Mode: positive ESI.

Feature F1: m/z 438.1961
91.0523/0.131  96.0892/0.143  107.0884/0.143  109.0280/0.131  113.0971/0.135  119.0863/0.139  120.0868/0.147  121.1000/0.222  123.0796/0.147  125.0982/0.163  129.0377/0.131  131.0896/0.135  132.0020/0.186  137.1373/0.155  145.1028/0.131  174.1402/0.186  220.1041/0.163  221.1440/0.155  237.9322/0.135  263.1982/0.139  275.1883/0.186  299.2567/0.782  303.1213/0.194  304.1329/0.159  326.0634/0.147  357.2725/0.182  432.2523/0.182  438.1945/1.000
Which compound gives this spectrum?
Small ions: 119.0863 C9H11+, 113.0971 C7H13O+. Retention time: 186 s.

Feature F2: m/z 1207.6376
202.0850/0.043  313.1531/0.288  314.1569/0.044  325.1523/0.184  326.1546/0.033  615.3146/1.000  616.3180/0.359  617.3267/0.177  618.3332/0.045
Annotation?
The ion is C66H88N8NaO12+. Much of the strong signal is not assigned to this ion. Retention time: 165 s.

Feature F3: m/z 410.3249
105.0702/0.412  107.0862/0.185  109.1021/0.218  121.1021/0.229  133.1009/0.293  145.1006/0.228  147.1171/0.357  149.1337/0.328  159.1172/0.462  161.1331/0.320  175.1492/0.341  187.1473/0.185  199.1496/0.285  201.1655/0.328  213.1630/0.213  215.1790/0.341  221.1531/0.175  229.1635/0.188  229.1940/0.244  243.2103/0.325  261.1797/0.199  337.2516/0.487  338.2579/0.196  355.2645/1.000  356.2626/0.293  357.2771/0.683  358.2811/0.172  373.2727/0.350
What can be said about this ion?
The ion is C24H44NO4+. Retention time: 172 s.

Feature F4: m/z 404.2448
91.0504/0.103  95.0871/0.111  107.0855/0.165 [C8H11+]  109.1023/0.306 [C8H13+]  125.0972/0.105 [C8H13O+]  126.0219/0.392 [C2H8NO3S+]  133.1032/0.099  135.1186/0.143  145.0994/0.099  147.1167/0.090 [C11H15+]  149.1330/0.144 [C11H17+]  161.1359/0.116 [C9H21S+]  169.1062/0.111  175.1160/0.109 [C9H19OS+]  187.1462/0.195  189.1217/0.086  199.1485/0.088 [C15H19+]  201.1624/0.094  216.1425/0.099 [C11H22NOS+ loss of C9H16O4]  243.1786/0.098 [C14H27OS+ loss of C6H11NO4]  251.1425/0.086  279.2320/1.000 [C18H31O2+ loss of C2H7NO3S]  280.2365/0.105  308.1607/0.105  336.2363/0.101  349.1872/0.116  353.2472/0.116  355.2647/0.154
Best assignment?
C20H38NO5S+; most likely C20H37NO5S as [M+H]+. No structure assigned. Confidence 0.76. Retention time: 172 s.

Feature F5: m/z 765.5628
95.0768/0.108  159.1207/0.178  184.0741/0.267 [C9H12O4+•]  186.0805/0.115  187.1511/0.159  231.1770/0.101  254.2474/0.215  263.1699/0.119  301.1504/0.110  319.2426/0.180 [C24H31+]  321.2491/0.122  337.2510/0.171  355.1717/0.129 [C25H23O2+]  355.2619/0.616 [C24H35O2+]  356.2648/0.213  357.2793/1.000 [C24H37O2+]  372.1858/0.122  373.1674/0.145 [C21H25O6+]  373.1964/0.297 [C29H25+]  373.2769/0.464 [C24H37O3+]  374.2812/0.187  375.2133/0.199 [C29H27+]  377.2308/0.115  391.2850/0.262 [C24H39O4+]  413.2623/0.148  472.2221/0.103  480.1919/0.110  644.0497/0.115
What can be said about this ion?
Best ion formula, uncertain: C48H77O7+. Confidence 0.52. Retention time: 175 s.

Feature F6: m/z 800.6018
195.1366/0.040  221.1564/0.031  243.2058/0.034  337.2540/0.189 [C24H33O+]  338.2557/0.060  339.2682/0.065 [C24H35O+]  355.2636/0.823 [C24H35O2+]  356.2678/0.168  357.2783/1.000 [C24H37O2+]  358.2822/0.190  359.2864/0.035  373.2733/0.743 [C24H37O3+]  374.2751/0.188  375.2866/0.114  391.2815/0.031  408.3100/0.518  409.2517/0.041 [C30H33O+]  409.3127/0.167  410.3250/0.095  413.2653/0.329  414.2706/0.044
What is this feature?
Best ion formula, uncertain: C48H82NO8+. Confidence 0.62. Retention time: 195 s.
Possible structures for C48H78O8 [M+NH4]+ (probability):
- 0.31 CC(CCC(=O)O)C1CCC2C3C(O)CC4CC(OC(=O)CCC(C)C5CCC6C7C(O)CC8CC(O)CCC8(C)C7CC(O)C56C)CCC4(C)C3CCC12C
- 0.11 CC(CCC(=O)OC1CCC2(C)C(C1)CC(O)C1C2CC(O)C2(C)C(C(C)CCC(=O)O)CCC12)C1CCC2C3C(O)CC4CC(O)CCC4(C)C3CCC12C
- 0.08 CC(CCC(=O)OC1CCC2(C)C(C1)CC(O)C1C2CC(O)C2(C)C(C(C)CCC(=O)O)CCC12)C1CCC2C3CCC4CC(O)CCC4(C)C3CC(O)C12C
- 0.50 other

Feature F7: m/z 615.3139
146.0593/0.078  147.0631/0.034  180.1042/0.037  190.0840/0.047  202.0845/0.749 [C10H13NNaO2+]  203.0893/0.075  281.1618/0.065  313.1525/1.000  314.1551/0.233  315.1641/0.074 [C11H24N4NaO5+]  325.1520/0.512  326.1539/0.104  490.2327/0.110  491.2363/0.036  615.3111/0.260 [C33H44N4NaO6+ (precursor)]
Annotation?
[M+Na]+ of C33H44N4O6, probably Urobilinogen, CCC1=C(C)C(Cc2[nH]c(Cc3[nH]c(CC4NC(=O)C(C)=C4CC)c(C)c3CCC(=O)O)c(CCC(=O)O)c2C)NC1=O. Confidence 0.71. Retention time: 163 s.
Possible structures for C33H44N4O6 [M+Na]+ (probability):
- 0.71 Urobilinogen, CCC1=C(C)C(Cc2[nH]c(Cc3[nH]c(CC4NC(=O)C(C)=C4CC)c(C)c3CCC(=O)O)c(CCC(=O)O)c2C)NC1=O
- 0.08 CCC1=C(C)C(Cc2[nH]c(Cc3[nH]c(CC4NC(=O)C(CC)=C4C)c(C)c3CCC(=O)O)c(CCC(=O)O)c2C)NC1=O
- 0.21 other

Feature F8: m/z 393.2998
95.0862/0.221 [C7H11+]  107.0867/0.295 [C8H11+]  121.1019/0.343 [C9H13+]  133.1004/0.224  135.1164/0.358 [C10H15+]  147.1179/0.389 [C11H15+]  149.1320/0.300 [C11H17+]  159.1161/0.304  161.1328/0.338 [C12H17+]  163.1491/0.256 [C12H19+]  173.1329/0.216 [C13H17+]  175.1502/0.221  181.1231/0.206 [C11H17O2+]  187.1484/0.289 [C14H19+]  195.1389/0.212 [C12H19O2+ loss of C12H22O2]  201.1632/0.340 [C15H21+ loss of C9H20O4]  207.1399/0.207 [C13H19O2+ loss of C11H22O2]  213.1632/0.203 [C16H21+ loss of C8H20O4]  215.1800/0.517 [C16H23+ loss of C8H18O4]  221.1523/0.222  225.1637/0.200  247.1705/0.238 [C16H23O2+ loss of C8H18O2]  261.1849/0.209 [C17H25O2+ loss of C7H16O2]  275.2019/0.201 [C18H27O2+ loss of C6H14O2]  337.2491/0.428  355.2628/0.316  356.2664/0.224  357.2785/1.000 [C24H37O2+ loss of 2 H2O]
What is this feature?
Tentatively Deoxycholic acid, CC(CCC(=O)O)C1CCC2C3CCC4CC(O)CCC4(C)C3CC(O)C12C or a related isomer (C24H40O4, [M+H]+). Confidence 0.67. Retention time: 195 s.
Possible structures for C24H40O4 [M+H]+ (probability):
- 0.36 Deoxycholic acid, CC(CCC(=O)O)C1CCC2C3CCC4CC(O)CCC4(C)C3CC(O)C12C
- 0.11 Hyodeoxycholic acid, CC(CCC(=O)O)C1CCC2C3CC(O)C4CC(O)CCC4(C)C3CCC12C
- 0.11 ChenoDeoxyCholic acid, CC(CCC(=O)O)C1CCC2C3C(O)CC4CC(O)CCC4(C)C3CCC12C
- 0.04 CC(CCC(=O)O)C1CCC2C3CCC4CC(O)CCC4(C)C3C(O)CC12C
- 0.38 other

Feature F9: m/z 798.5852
309.2582/0.239 [C23H33+]  310.2609/0.062  337.2531/0.111 [C24H33O+]  355.2635/0.487 [C24H35O2+]  356.2674/0.113  373.2740/0.921 [C24H37O3+]  374.2779/0.233  375.2810/0.042  391.2839/1.000 [C24H39O4+]  392.2871/0.249  393.2917/0.044  413.2656/0.143
What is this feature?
Best ion formula, uncertain: C48H80NO8+. This ion alone may not settle the call. Confidence 0.87. Retention time: 176 s.

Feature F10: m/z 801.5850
245.1539/0.034  337.2523/0.054 [C24H33O+]  353.2461/0.032  355.2637/1.000 [C24H35O2+]  356.2673/0.236  357.2771/0.154  358.2812/0.042  371.2581/0.058 [C24H35O3+]  373.2735/0.569 [C24H37O3+]  374.2764/0.143  389.2689/0.067 [C24H37O4+]
What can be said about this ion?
Best ion formula, uncertain: C48H81O9+. A better scan would help confirm this. Confidence 0.72. Retention time: 163 s.
Possible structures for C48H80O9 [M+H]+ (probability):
- 0.25 CC(CCC(=O)O)C1CCC(C)C2C(O)CC3CC(OC(=O)CCC(C)C4CCC5C6C(O)CC7CC(O)CCC7(C)C6CC(O)C45C)CCC3(C)C2CC(O)C1
- 0.75 other

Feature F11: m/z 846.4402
119.0862/1.000 [C9H11+]  120.0888/0.096  129.0560/0.054 [C6H9O3+]  133.0666/0.049  135.0805/0.473 [C9H11O+]  136.0847/0.036  147.0672/0.065  281.1388/0.275 [C15H21O5+]  282.1424/0.052  415.2113/0.726 [C24H31O6+]  416.2141/0.169  417.2148/0.033  437.1935/0.354 [C33H25O+]  438.1959/0.054
Annotation?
Best ion formula, uncertain: C48H64NO12+. This ion alone may not settle the call. Confidence 0.69. Retention time: 184 s.

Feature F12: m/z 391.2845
93.0696/0.308 [C7H9+]  105.0699/0.333 [C8H9+]  107.0856/0.285 [C8H11+]  119.0859/0.261 [C9H11+]  121.1013/0.254 [C9H13+]  133.1010/0.370 [C10H13+]  135.1158/0.317  145.1017/1.000 [C11H13+]  147.1177/0.794 [C11H15+]  149.1320/0.321 [C11H17+]  157.1023/0.336 [C12H13+]  159.1173/0.585 [C12H15+]  161.1318/0.440  173.1327/0.272 [C13H17+]  177.1276/0.275 [C12H17O+]  185.1341/0.241 [C14H17+]  187.1497/0.370 [C14H19+]  199.1481/0.569 [C15H19+ loss of C9H20O4]  201.1612/0.265  213.1634/0.562 [C16H21+ loss of C8H18O4]  215.1795/0.413 [C16H23+ loss of C8H16O4]  227.1804/0.280 [C17H23+ loss of C7H16O4]  309.2563/0.877  319.2442/0.326 [C24H31+ loss of H8O4]  325.2521/0.269 [C23H33O+ loss of CH6O3]  337.2516/0.312 [C24H33O+ loss of 3 H2O]  355.2618/0.905  356.2682/0.241
What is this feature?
[M+H]+ of C24H38O4; best candidate, uncertain: 12-Ketolithocholic acid, CC(CCC(=O)O)C1CCC2C3CCC4CC(O)CCC4(C)C3CC(=O)C12C. Likely class: Steroids and steroid derivatives. Confidence 0.55. Retention time: 184 s.
Possible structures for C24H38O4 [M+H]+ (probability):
- 0.55 12-Ketolithocholic acid, CC(CCC(=O)O)C1CCC2C3CCC4CC(O)CCC4(C)C3CC(=O)C12C
- 0.05 CC(CC(O)C(=O)O)C1CCC2C3CCC4CCCCC4(C)C3CC(=O)C12C
- 0.04 7beta-Hydroxy-12-oxo-5beta-cholan-24-oic Acid, CC(CCC(=O)O)C1CCC2C3C(O)CC4CCCCC4(C)C3CC(=O)C12C
- 0.36 other

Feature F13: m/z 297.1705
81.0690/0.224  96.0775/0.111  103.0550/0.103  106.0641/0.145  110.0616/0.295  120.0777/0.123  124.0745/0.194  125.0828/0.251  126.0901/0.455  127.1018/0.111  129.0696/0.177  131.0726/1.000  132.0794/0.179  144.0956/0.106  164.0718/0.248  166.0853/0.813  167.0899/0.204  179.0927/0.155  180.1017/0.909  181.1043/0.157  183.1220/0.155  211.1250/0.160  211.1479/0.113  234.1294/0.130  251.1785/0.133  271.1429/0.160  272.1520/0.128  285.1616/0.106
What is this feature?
Candidate ion formulas, none certain: C17H21N4O+ 0.49. Small ions: 103.0550 C8H7+. Retention time: 166 s.

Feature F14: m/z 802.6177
215.1787/0.040 [C16H23+]  339.2685/0.080 [C24H35O+]  355.2615/0.056  357.2784/1.000 [C24H37O2+]  358.2819/0.318  359.2851/0.058  373.2708/0.037  375.2884/0.104 [C24H39O3+]  376.2933/0.032  410.3243/0.118  415.2819/0.170  433.2903/0.042 [C33H37+]
Annotation?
Tentatively Deoxycholic acid, CC(CCC(=O)O)C1CCC2C3CCC4CC(O)CCC4(C)C3CC(O)C12C or a related isomer (C24H40O4, [2M+NH4]+). This ion alone may not settle the call. Confidence 0.52. Retention time: 190 s.

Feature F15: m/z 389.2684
95.0864/0.507 [C7H11+]  105.0693/0.515 [C8H9+]  119.0861/0.625 [C9H11+]  121.1020/0.505 [C9H13+]  131.0853/0.394 [C10H11+]  133.1012/0.507 [C10H13+]  135.1165/0.488 [C10H15+]  145.1017/0.721 [C11H13+]  147.1188/0.673  157.1001/0.550  159.1169/0.825 [C12H15+]  161.1329/0.502 [C12H17+]  171.1172/0.365 [C13H15+]  173.1327/0.375 [C13H17+]  183.1172/0.370 [C14H15+]  185.1333/0.464 [C14H17+]  189.1273/0.486 [C13H17O+]  197.1335/0.382 [C15H17+ loss of C9H20O4]  199.1494/0.594 [C15H19+ loss of C9H18O4]  211.1487/0.361 [C16H19+ loss of C8H18O4]  213.1644/0.435 [C16H21+ loss of C8H16O4]  215.1468/0.324  215.1772/0.353  227.1835/0.317  317.2244/0.322  337.2535/0.346  353.2474/1.000 [C24H33O2+ loss of 2 H2O]  355.2632/0.776
Best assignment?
Tentatively CC(CCC(=O)O)C1CCC2C3C(=O)C(O)C4CC(O)CCC4(C)C3CCC12C or a related isomer (C24H38O5, [M+H-H2O]+). Confidence 0.51. Retention time: 170 s.
Possible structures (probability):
- 0.27 3,12-Diketocholanic acid, CC(CCC(=O)O)C1CCC2C3CCC4CC(=O)CCC4(C)C3CC(=O)C12C as [M+H]+
- 0.06 CC(CCC(=O)O)C1CCC2C3C(=O)C(O)C4CC(O)CCC4(C)C3CCC12C as [M+H-H2O]+
- 0.04 7-Ketodeoxycholic acid, CC(CCC(=O)O)C1CCC2C3C(=O)CC4CC(O)CCC4(C)C3CC(O)C12C as [M+H-H2O]+
- 0.03 3,7-Diketocholanic acid, CC(CCC(=O)O)C1CCC2C3C(=O)CC4CC(=O)CCC4(C)C3CCC12C as [M+H]+
- 0.03 CC(CCC(=O)O)C1CCC2C3C(=O)CC4CC(O)CCC4(C)C3C(O)CC12C as [M+H-H2O]+
- 0.57 other

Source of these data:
Species: Mus musculus
MS platform: impact
Run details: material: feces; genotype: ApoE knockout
Dataset: ApoE-Knockout Mice Hypoxia Antibiotics
Tags: Fecal, Mouse, Hypoxia
MassIVE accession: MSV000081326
